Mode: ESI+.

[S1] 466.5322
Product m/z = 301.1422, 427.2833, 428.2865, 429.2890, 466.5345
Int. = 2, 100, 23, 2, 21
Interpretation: Ion formula probably C32H68N+. A better scan would help confirm this. Some main peaks are unassigned, so the spectrum may be mixed. Elutes at 614 s.

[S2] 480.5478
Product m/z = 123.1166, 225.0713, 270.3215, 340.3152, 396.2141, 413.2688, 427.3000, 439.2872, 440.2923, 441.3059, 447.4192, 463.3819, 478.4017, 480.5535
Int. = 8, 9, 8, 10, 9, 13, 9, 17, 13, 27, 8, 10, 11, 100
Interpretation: Ion formula probably C33H70N+. A better scan would help confirm this. Elutes at 616 s.

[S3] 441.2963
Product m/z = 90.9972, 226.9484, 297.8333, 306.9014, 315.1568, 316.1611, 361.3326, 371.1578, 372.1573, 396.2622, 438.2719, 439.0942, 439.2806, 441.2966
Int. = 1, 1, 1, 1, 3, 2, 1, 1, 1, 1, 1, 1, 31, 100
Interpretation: Ion formula probably C26H42NaO4+. A better scan would help confirm this. Elutes at 618 s.

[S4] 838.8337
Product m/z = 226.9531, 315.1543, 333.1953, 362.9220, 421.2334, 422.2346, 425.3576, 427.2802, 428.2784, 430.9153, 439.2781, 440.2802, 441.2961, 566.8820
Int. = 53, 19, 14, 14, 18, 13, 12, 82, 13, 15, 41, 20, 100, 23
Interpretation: Likely salt cluster ion: C12H8O20F6Na11+. A better scan would help confirm this. Confidence 0.74. Elutes at 625 s.

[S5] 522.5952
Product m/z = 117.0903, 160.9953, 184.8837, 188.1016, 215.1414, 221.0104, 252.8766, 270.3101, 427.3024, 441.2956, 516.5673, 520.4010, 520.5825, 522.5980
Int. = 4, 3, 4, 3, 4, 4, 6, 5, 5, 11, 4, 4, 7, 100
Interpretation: Ion formula probably C36H76N+. A better scan would help confirm this. Elutes at 626 s.

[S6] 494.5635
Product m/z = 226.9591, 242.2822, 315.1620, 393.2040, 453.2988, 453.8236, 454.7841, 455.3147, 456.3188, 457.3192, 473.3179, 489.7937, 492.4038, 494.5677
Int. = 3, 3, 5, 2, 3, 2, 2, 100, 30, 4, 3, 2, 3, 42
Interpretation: Ion formula probably C34H72N+. Some main peaks are unassigned, so the spectrum may be mixed. Elutes at 646 s.

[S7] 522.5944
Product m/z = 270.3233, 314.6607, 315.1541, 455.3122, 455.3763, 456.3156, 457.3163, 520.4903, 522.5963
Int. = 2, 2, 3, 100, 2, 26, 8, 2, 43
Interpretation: Ion formula probably C36H76N+. A better scan would help confirm this. Some main peaks are unassigned, so the spectrum may be mixed. Elutes at 659 s.

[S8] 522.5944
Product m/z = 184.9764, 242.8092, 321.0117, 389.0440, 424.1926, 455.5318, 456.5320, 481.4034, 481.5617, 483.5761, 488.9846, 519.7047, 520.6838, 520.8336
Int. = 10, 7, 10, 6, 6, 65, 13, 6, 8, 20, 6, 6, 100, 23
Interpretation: Ion formula probably C36H76N+. A better scan would help confirm this. Elutes at 681 s.

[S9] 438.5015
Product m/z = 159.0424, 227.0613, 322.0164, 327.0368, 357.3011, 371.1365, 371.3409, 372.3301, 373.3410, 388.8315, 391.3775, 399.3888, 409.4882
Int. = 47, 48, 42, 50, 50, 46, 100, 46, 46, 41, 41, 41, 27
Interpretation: Ion formula probably C30H64N+. A better scan would help confirm this. Elutes at 681 s.

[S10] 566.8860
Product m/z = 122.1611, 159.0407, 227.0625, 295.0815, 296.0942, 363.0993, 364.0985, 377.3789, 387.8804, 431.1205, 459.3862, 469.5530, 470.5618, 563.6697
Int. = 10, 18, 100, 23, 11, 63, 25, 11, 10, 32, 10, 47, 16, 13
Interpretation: Likely inorganic or metal-containing ion. A better scan would help confirm this. Confidence 0.61. Elutes at 682 s.

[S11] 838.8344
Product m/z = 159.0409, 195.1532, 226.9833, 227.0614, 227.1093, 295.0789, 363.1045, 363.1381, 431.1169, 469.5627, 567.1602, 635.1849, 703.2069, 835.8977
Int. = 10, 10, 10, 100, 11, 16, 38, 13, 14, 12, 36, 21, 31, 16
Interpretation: Likely salt cluster ion: C12H8O20F6Na11+. A better scan would help confirm this. Confidence 0.72. Elutes at 683 s.

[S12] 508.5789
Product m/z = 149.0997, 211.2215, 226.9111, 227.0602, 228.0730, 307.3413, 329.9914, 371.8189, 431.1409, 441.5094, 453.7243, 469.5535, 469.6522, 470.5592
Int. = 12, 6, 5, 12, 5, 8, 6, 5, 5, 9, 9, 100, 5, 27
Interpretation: Ion formula probably C35H74N+. A better scan would help confirm this. Elutes at 689 s.

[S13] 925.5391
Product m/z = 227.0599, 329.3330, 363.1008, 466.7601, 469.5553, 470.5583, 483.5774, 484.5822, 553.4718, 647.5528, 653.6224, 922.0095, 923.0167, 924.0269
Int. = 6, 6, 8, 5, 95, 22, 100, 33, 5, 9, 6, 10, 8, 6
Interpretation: Ion formula probably C55H74N4NaO7+. Another ion of the same compound would help confirm this. Some main peaks are unassigned, so the spectrum may be mixed. Elutes at 691 s.

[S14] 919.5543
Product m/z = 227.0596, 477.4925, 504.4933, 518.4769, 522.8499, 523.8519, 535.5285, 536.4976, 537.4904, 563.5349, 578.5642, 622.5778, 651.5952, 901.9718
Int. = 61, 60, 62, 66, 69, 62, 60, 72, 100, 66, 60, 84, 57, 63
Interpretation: Ion formula probably C47H85O13P2+. A better scan would help confirm this. Confidence 0.71. Elutes at 698 s.

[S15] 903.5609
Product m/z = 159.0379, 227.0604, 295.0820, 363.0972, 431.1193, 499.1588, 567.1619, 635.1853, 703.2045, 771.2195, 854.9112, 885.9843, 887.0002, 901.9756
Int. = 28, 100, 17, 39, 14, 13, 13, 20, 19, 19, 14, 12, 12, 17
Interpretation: Ion formula probably C55H75N4O7+. A better scan would help confirm this. Elutes at 739 s.

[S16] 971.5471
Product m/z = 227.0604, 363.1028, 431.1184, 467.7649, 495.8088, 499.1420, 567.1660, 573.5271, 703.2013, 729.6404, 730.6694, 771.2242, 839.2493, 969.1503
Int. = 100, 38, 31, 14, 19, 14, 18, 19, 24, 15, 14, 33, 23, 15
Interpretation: Ion formula probably C56H76N4NaO9+. Another ion of the same compound would help confirm this. Elutes at 739 s.

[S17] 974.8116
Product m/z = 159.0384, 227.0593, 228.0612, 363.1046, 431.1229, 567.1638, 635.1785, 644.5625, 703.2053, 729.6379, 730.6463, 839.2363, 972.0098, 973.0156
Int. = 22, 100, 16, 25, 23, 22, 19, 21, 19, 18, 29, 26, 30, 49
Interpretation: Ion formula probably C63H108NO6+. Elutes at 742 s.

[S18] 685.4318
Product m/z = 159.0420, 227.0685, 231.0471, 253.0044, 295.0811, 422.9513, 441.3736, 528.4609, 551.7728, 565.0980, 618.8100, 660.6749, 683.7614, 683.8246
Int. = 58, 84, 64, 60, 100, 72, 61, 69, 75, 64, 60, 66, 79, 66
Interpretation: Ion formula probably C42H63NaO4P+. Another ion of the same compound would help confirm this. Elutes at 744 s.

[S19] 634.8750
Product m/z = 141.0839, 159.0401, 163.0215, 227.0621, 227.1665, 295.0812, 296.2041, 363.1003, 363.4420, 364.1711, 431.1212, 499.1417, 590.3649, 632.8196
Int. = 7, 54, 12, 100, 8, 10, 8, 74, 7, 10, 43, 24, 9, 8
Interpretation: Likely inorganic or metal-containing ion. A better scan would help confirm this. Confidence 0.75. Elutes at 749 s.

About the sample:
Source: Cyanobacteria
Mass spectrometer: maXis
Preparation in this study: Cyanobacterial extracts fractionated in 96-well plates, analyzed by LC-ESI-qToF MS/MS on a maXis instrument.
Method: LC-ESI-qToF MS/MS, maXis
Dataset: Cyanobacteria
